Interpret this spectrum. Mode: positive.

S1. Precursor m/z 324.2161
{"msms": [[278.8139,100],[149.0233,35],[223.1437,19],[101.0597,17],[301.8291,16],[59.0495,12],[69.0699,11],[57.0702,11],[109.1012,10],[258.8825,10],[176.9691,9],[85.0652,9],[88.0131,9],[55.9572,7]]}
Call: Best ion formula, uncertain: C18H30NO4+. The call may need more than this one scan. Much of the strong signal is not assigned to this ion. Eluted at 0.1 min. CE 27.5.

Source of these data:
Mass spectrometer: Thermo Q Exactive Orbitrap
Run type: pooled QC
Method: positive mode
This injection: chromatography: Reversed phase; Imtakt Cadenza CD-C18 (150 x 2.1mm, 3um); material: Heart; treatment: Control Diet; sample source: Heart
Dataset: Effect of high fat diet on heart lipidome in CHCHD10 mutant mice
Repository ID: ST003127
